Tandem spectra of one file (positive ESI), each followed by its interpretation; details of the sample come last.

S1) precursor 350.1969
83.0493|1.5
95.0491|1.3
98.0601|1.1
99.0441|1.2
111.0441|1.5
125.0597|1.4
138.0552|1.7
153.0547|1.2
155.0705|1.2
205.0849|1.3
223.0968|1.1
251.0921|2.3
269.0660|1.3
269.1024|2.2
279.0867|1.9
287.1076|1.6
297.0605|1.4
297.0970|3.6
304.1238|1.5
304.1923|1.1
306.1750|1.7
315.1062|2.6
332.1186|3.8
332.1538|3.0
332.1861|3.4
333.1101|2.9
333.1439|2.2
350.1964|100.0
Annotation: Likely formula C19H27NO5 ([M+H]+, ion C19H28NO5+). This scan alone may not settle the call. Confidence 0.72. Retention time: 0.7 min.
Peaks:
- 83.0493 C5H7O+
- 95.0491 C6H7O+
- 98.0601 C5H8NO+
- 99.0441 C5H7O2+
- 111.0441 C6H7O2+
- 125.0597 C7H9O2+
- 138.0552 C7H8NO2+
- 153.0547 C8H9O3+ (C11H19NO2 lost)
- 155.0705 C8H11O3+ (C11H17NO2 lost)
- 223.0968 C12H15O4+ (C7H13NO lost)
- 251.0921 C13H15O5+ (C6H13N lost)
- 332.1861 C19H26NO4+ (H2O lost)
- 350.1964 C19H28NO5+ (precursor)

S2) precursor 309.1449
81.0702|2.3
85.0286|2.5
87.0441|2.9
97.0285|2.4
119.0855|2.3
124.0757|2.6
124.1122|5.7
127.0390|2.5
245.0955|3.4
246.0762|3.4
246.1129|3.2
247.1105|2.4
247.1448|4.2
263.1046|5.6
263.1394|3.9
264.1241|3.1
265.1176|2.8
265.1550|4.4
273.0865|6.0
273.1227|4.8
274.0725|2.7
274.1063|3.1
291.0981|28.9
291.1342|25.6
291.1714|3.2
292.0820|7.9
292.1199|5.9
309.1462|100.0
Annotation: Ion formula C15H21N2O5+; adduct and structure open. This scan alone may not settle the call. Retention time: 0.7 min.

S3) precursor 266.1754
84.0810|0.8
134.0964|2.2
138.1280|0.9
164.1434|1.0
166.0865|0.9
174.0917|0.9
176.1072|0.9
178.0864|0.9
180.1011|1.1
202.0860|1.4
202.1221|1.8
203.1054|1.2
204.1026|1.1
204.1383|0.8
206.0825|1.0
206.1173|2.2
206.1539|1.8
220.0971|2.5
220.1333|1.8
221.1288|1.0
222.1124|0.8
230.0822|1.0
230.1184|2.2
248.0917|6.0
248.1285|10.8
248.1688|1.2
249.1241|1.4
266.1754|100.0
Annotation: Ion formula C15H24NO3+; adduct and structure open. This scan alone may not settle the call. Retention time: 0.8 min.

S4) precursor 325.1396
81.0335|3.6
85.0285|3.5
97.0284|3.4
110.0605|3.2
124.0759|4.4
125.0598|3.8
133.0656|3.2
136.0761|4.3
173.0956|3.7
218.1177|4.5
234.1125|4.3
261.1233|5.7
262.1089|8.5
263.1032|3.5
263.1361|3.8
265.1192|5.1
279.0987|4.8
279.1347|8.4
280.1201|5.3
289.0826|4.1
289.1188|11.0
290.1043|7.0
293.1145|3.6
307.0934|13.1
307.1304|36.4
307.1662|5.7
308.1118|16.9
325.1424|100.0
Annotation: Precursor loses 2 H2O to 289.1188, CH2O2 to 279.1347, C2H4O2 to 265.1192, CH2O2 + H2O to 261.1233. Low-mass fragments fit 136.0761 C8H10NO+, 125.0598 C7H9O2+, 124.0759 C7H10NO+, 110.0605 C6H8NO+, 97.0284 C5H5O2+, 85.0285 C4H5O2+, 81.0335 C5H5O+. No confident formula. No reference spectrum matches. Retention time: 0.8 min.

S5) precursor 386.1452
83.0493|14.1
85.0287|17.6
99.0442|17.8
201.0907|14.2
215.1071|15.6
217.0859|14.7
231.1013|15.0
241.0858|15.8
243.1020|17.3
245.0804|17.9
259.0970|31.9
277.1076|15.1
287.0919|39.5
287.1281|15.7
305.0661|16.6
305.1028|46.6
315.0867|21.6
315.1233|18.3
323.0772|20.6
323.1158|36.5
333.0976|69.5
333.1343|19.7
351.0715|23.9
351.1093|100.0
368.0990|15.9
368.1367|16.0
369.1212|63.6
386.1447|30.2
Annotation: Likely formula C17H20O9 ([M+NH4]+, ion C17H24NO9+). Confidence 0.98. Retention time: 0.8 min.
Peaks:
- 83.0493 C5H7O+
- 85.0287 C4H5O2+
- 99.0442 C5H7O2+
- 201.0907 C13H13O2+ (C4H11NO7 lost)
- 215.1071 C14H15O2+ (C3H9NO7 lost)
- 217.0859 C13H13O3+ (C4H11NO6 lost)
- 231.1013 C14H15O3+ (C3H9NO6 lost)
- 241.0858 C15H13O3+ (C2H11NO6 lost)
- 243.1020 C15H15O3+ (C2H9NO6 lost)
- 245.0804 C14H13O4+ (C3H11NO5 lost)
- 259.0970 C15H15O4+ (C2H9NO5 lost)
- 277.1076 C15H17O5+ (C2H7NO4 lost)
- 287.0919 C16H15O5+ (CH9NO4 lost)
- 305.0661 C15H13O7+ (C2H11NO2 lost)
- 305.1028 C16H17O6+ (CH7NO3 lost)
- 315.0867 C17H15O6+ (H9NO3 lost)
- 323.0772 C15H15O8+ (C2H9NO lost)
- 333.0976 C17H17O7+ (2 H2O + NH3 lost)
- 386.1447 C17H24NO9+ (precursor)

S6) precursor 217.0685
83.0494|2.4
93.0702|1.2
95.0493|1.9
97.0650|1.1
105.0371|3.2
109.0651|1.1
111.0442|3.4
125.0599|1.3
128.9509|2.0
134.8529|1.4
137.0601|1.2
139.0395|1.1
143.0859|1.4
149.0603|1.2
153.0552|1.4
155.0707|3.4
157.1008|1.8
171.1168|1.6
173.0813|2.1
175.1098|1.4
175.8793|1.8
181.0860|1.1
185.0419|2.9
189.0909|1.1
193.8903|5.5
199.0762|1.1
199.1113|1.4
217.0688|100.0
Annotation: Likely formula C7H14O6 ([M+Na]+, ion C7H14NaO6+). Retention time: 0.8 min.

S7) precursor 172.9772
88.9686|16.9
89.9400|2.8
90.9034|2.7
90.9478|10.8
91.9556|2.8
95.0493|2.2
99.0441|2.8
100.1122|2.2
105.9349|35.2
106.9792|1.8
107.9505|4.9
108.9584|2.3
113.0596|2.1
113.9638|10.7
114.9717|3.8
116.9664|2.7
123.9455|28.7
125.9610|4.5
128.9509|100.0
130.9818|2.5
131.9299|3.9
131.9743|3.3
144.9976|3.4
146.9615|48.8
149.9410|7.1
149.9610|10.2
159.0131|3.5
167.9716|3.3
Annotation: Likely inorganic or metal-containing ion. Confidence 0.80. Retention time: 0.9 min.

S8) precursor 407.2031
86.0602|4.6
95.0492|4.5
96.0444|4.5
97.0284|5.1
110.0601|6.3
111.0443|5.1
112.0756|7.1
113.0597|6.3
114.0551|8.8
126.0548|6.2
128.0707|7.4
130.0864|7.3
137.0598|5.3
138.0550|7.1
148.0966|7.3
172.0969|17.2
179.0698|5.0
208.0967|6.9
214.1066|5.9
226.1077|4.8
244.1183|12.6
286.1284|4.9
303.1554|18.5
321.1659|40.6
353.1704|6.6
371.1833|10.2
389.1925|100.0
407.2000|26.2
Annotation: Precursor loses H2O to 389.1925. Tentative formulas, best first: C17H31N2O9+ (92% of fragment height). If right, neutral C17H30N2O9, [M+H]+. If C17H31N2O9+: fragments: 389.1925 C17H29N2O8+, 353.1704 C17H25N2O6+, 321.1659 C13H25N2O7+, 303.1554 C13H23N2O6+, 286.1284 C13H20NO6+, 244.1183 C11H18NO5+, 226.1077 C11H16NO4+, 214.1066 C10H16NO4+, 208.0967 C11H14NO3+, 179.0698 C10H11O3+, 172.0969 C8H14NO3+, 148.0966 C6H14NO3+, 138.0550 C7H8NO2+, 137.0598 C8H9O2+, 130.0864 C6H12NO2+, 128.0707 C6H10NO2+, 126.0548 C6H8NO2+, 114.0551 C5H8NO2+, 113.0597 C6H9O2+, 112.0756 C6H10NO+, 111.0443 C6H7O2+, 110.0601 C6H8NO+, 97.0284 C5H5O2+, 96.0444 C5H6NO+, 95.0492 C6H7O+, 86.0602 C4H8NO+. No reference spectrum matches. Retention time: 0.9 min.

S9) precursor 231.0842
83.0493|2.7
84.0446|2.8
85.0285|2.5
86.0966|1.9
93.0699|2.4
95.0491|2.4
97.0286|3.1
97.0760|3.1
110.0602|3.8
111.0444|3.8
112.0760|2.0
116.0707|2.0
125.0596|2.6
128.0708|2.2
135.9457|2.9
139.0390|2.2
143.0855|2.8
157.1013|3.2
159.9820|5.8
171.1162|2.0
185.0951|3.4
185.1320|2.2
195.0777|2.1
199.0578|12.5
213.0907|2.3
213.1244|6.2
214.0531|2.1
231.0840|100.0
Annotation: Precursor loses CH4O to 199.0578. Low-mass fragments fit 157.1013 C12H13+, 143.0855 C11H11+, 128.0708 C6H10NO2+, 125.0596 C7H9O2+, 112.0760 C6H10NO+, 110.0602 C6H8NO+, 97.0760 C5H9N2+, 95.0491 C6H7O+, 93.0699 C7H9+, 84.0446 C4H6NO+. No confident formula. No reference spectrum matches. Retention time: 0.9 min.

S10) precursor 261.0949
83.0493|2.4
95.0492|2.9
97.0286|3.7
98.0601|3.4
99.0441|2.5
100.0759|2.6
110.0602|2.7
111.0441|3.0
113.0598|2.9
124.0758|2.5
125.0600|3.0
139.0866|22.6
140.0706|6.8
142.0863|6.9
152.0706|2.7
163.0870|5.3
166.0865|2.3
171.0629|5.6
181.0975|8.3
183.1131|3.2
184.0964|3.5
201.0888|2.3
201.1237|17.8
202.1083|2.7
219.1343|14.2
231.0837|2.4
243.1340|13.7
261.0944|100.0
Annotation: Best ion formula, uncertain: C9H18NaO7+. This scan alone may not settle the call. Retention time: 0.9 min.

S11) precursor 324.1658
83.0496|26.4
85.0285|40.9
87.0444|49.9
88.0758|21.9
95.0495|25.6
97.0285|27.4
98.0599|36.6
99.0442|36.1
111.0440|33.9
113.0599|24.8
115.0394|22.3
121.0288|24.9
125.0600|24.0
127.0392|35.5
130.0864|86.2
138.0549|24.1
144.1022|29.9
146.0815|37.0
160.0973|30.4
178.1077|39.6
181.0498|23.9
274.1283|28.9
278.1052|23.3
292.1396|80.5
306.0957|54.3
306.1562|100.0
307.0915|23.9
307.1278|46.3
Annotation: Likely formula C13H25NO8 ([M+H]+, ion C13H26NO8+). Confidence 0.73. Retention time: 0.9 min.
Peaks:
- 83.0496 C5H7O+
- 85.0285 C4H5O2+
- 87.0444 C4H7O2+
- 88.0758 C4H10NO+
- 95.0495 C6H7O+
- 97.0285 C5H5O2+
- 98.0599 C5H8NO+
- 99.0442 C5H7O2+
- 111.0440 C6H7O2+
- 113.0599 C6H9O2+
- 115.0394 C5H7O3+
- 121.0288 C7H5O2+
- 125.0600 C7H9O2+ (C6H17NO6 lost)
- 127.0392 C6H7O3+ (C7H19NO5 lost)
- 130.0864 C6H12NO2+ (C7H14O6 lost)
- 138.0549 C7H8NO2+ (C6H18O6 lost)
- 144.1022 C7H14NO2+ (C6H12O6 lost)
- 146.0815 C6H12NO3+ (C7H14O5 lost)
- 160.0973 C7H14NO3+ (C6H12O5 lost)
- 178.1077 C7H16NO4+ (C6H10O4 lost)
- 274.1283 C12H20NO6+ (CH6O2 lost)
- 292.1396 C12H22NO7+ (CH4O lost)

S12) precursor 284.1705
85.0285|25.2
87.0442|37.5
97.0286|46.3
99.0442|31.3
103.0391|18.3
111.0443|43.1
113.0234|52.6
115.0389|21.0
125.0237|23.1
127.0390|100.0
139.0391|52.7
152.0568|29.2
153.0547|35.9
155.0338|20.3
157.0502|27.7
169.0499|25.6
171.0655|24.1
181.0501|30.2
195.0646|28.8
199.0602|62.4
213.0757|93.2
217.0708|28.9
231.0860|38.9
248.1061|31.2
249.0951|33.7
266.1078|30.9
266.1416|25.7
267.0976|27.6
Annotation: Best ion formula, uncertain: C11H26NO7+. This ion alone may not settle the call. Confidence 0.78. Retention time: 0.9 min.
Peaks:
- 85.0285 C4H5O2+ (C7H21NO5 lost)
- 87.0442 C4H7O2+ (C7H19NO5 lost)
- 97.0286 C5H5O2+ (C6H21NO5 lost)
- 99.0442 C5H7O2+ (C6H19NO5 lost)
- 103.0391 C4H7O3+ (C7H19NO4 lost)
- 111.0443 C6H7O2+ (C5H19NO5 lost)
- 113.0234 C5H5O3+ (C6H21NO4 lost)
- 115.0389 C5H7O3+ (C6H19NO4 lost)
- 125.0237 C6H5O3+ (C5H21NO4 lost)
- 127.0390 C6H7O3+ (C5H19NO4 lost)
- 139.0391 C7H7O3+ (C4H19NO4 lost)
- 153.0547 C8H9O3+ (C3H17NO4 lost)
- 155.0338 C7H7O4+ (C4H19NO3 lost)
- 171.0655 C8H11O4+ (C3H15NO3 lost)

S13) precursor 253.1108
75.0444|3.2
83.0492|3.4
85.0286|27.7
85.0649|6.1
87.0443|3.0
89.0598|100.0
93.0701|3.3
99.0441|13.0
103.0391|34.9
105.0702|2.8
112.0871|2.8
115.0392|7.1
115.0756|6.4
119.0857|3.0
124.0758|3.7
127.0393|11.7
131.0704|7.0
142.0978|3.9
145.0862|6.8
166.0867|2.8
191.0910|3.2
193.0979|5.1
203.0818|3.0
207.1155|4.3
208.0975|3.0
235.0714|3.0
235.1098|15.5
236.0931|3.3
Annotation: Low-mass fragments fit 145.0862 C7H13O3+, 131.0704 C6H11O3+, 115.0756 C6H11O2+, 103.0391 C4H7O3+, 89.0598 C4H9O2+, 85.0649 C5H9O+. Tentative formulas, best first: C10H21O5S+ (78% of fragment height). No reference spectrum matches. Retention time: 0.9 min.

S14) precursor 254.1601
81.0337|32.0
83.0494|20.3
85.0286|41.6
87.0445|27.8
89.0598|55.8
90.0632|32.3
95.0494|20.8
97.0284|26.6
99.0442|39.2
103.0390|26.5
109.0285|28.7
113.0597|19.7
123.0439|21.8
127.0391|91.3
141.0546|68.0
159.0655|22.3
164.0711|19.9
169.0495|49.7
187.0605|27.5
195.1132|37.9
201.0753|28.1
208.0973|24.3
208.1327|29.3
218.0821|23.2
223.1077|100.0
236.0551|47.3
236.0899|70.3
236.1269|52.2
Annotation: Ion formula C10H24NO6+; adduct and structure open. This scan alone may not settle the call. Retention time: 0.9 min.

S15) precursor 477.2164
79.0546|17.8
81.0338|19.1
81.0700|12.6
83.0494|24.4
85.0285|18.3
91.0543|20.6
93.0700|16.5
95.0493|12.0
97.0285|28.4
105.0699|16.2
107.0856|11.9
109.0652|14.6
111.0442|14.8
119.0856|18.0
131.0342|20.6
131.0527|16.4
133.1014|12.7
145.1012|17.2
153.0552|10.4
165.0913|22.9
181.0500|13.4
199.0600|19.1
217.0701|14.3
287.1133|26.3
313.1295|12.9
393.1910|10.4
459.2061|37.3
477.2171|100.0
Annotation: Precursor loses H2O to 459.2061. Low-mass fragments fit 165.0913 C10H13O2+, 153.0552 C8H9O3+, 145.1012 C11H13+, 133.1014 C10H13+, 131.0342 C5H7O4+, 119.0856 C9H11+, 111.0442 C6H7O2+, 109.0652 C7H9O+, 107.0856 C8H11+, 105.0699 C8H9+, 97.0285 C5H5O2+, 95.0493 C6H7O+, 93.0700 C7H9+, 91.0543 C7H7+, 85.0285 C4H5O2+, 83.0494 C5H7O+, 81.0700 C6H9+, 81.0338 C5H5O+, 79.0546 C6H7+. Tentative formulas, best first: C23H33N4O5S+ (100% of fragment height). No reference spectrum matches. Retention time: 1.0 min.

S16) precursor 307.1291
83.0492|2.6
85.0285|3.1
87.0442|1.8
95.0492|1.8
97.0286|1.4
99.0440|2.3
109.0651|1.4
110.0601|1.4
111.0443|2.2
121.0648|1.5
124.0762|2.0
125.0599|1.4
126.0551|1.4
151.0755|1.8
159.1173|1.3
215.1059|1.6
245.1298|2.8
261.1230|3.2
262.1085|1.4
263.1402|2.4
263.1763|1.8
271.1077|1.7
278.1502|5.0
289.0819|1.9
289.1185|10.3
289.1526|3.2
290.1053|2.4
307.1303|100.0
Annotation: Likely formula C15H18N2O5 ([M+H]+, ion C15H19N2O5+). Confidence 0.72. Retention time: 1.0 min.
Peaks:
- 83.0492 C5H7O+
- 85.0285 C4H5O2+
- 87.0442 C4H7O2+
- 95.0492 C6H7O+
- 97.0286 C5H5O2+
- 99.0440 C5H7O2+
- 109.0651 C7H9O+ (C8H10N2O4 lost)
- 110.0601 C6H8NO+ (C9H11NO4 lost)
- 111.0443 C6H7O2+ (C9H12N2O3 lost)
- 121.0648 C8H9O+ (C7H10N2O4 lost)
- 124.0762 C7H10NO+ (C8H9NO4 lost)
- 125.0599 C7H9O2+ (C8H10N2O3 lost)
- 126.0551 C6H8NO2+ (C9H11NO3 lost)
- 151.0755 C9H11O2+ (C6H8N2O3 lost)
- 159.1173 C12H15+ (C3H4N2O5 lost)
- 215.1059 C14H15O2+ (CH4N2O3 lost)
- 261.1230 C14H17N2O3+ (CH2O2 lost)
- 262.1085 C14H16NO4+ (CH3NO lost)
- 263.1402 C14H19N2O3+ (CO2 lost)
- 271.1077 C15H15N2O3+ (2 H2O lost)
- 289.1185 C15H17N2O4+ (H2O lost)
- 307.1303 C15H19N2O5+ (precursor)

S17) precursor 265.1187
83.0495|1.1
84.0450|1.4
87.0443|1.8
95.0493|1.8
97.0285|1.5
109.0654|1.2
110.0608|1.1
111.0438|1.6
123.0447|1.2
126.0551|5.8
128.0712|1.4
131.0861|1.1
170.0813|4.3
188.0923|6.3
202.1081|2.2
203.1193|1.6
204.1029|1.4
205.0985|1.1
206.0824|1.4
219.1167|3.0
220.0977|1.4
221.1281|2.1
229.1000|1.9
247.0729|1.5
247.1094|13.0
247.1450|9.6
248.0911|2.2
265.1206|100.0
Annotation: Precursor loses NH3 to 248.0911, CO2 to 221.1281, CH3NO to 220.0977. Low-mass fragments fit 170.0813 C8H12NO3+, 131.0861 C10H11+, 128.0712 C6H10NO2+, 126.0551 C6H8NO2+, 123.0447 C7H7O2+, 111.0438 C6H7O2+, 109.0654 C7H9O+, 97.0285 C5H5O2+, 95.0493 C6H7O+, 87.0443 C4H7O2+, 84.0450 C4H6NO+, 83.0495 C5H7O+. No confident formula. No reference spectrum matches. Retention time: 1.0 min.

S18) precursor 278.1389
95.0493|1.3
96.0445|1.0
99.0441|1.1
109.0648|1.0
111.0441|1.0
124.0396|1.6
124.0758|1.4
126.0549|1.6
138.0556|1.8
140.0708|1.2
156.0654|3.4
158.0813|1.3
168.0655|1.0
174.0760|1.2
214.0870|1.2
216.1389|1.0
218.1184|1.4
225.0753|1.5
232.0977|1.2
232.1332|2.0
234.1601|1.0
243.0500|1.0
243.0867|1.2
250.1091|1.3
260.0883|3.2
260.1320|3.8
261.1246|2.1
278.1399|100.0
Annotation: Best ion formula, uncertain: C15H20NO4+. Confidence 0.81. Retention time: 1.0 min.
Peaks:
- 95.0493 C6H7O+ (C9H13NO3 lost)
- 96.0445 C5H6NO+ (C10H14O3 lost)
- 99.0441 C5H7O2+ (C10H13NO2 lost)
- 109.0648 C7H9O+ (C8H11NO3 lost)
- 111.0441 C6H7O2+ (C9H13NO2 lost)
- 124.0396 C6H6NO2+ (C9H14O2 lost)
- 124.0758 C7H10NO+ (C8H10O3 lost)
- 126.0549 C6H8NO2+ (C9H12O2 lost)
- 138.0556 C7H8NO2+ (C8H12O2 lost)
- 140.0708 C7H10NO2+ (C8H10O2 lost)
- 156.0654 C7H10NO3+ (C8H10O lost)
- 158.0813 C7H12NO3+ (C8H8O lost)
- 168.0655 C8H10NO3+ (C7H10O lost)
- 174.0760 C7H12NO4+ (C8H8 lost)
- 214.0870 C13H12NO2+ (C2H8O2 lost)
- 216.1389 C14H18NO+ (CH2O3 lost)
- 218.1184 C13H16NO2+ (C2H4O2 lost)
- 232.0977 C13H14NO3+ (C2H6O lost)
- 232.1332 C14H18NO2+ (CH2O2 lost)
- 278.1399 C15H20NO4+ (precursor)

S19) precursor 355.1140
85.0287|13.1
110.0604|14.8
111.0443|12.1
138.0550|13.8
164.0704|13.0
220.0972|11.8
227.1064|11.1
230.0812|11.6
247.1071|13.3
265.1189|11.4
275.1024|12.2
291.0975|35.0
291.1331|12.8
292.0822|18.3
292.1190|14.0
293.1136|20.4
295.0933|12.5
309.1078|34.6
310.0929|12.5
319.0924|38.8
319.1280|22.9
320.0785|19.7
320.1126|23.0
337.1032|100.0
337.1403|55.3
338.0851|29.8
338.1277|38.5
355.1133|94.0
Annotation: Likely formula C15H18N2O8 ([M+H]+, ion C15H19N2O8+). Confidence 0.85. Retention time: 1.0 min.
Peaks:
- 85.0287 C4H5O2+
- 110.0604 C6H8NO+
- 111.0443 C6H7O2+
- 138.0550 C7H8NO2+
- 164.0704 C9H10NO2+ (C6H9NO6 lost)
- 220.0972 C12H14NO3+ (C3H5NO5 lost)
- 230.0812 C13H12NO3+ (C2H7NO5 lost)
- 247.1071 C13H15N2O3+ (C2H4O5 lost)
- 265.1189 C13H17N2O4+ (C2H2O4 lost)
- 275.1024 C14H15N2O4+ (CH4O4 lost)
- 291.0975 C14H15N2O5+ (CH2O2 + H2O lost)
- 292.0822 C14H14NO6+ (CH5NO2 lost)
- 293.1136 C14H17N2O5+ (CH2O3 lost)
- 295.0933 C13H15N2O6+ (C2H4O2 lost)
- 309.1078 C14H17N2O6+ (CH2O2 lost)
- 310.0929 C14H16NO7+ (CH3NO lost)
- 319.0924 C15H15N2O6+ (2 H2O lost)
- 337.1032 C15H17N2O7+ (H2O lost)
- 355.1133 C15H19N2O8+ (precursor)

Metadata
Source given for the study: environmental samples
Instrument: Q Exactive
Study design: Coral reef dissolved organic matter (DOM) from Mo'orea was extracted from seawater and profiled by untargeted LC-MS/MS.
Material: seawater DOM (PPL extract)
Method: Q Exactive LC-MS/MS, PPL extract
Setting: coral reef, Mo'orea
Dataset: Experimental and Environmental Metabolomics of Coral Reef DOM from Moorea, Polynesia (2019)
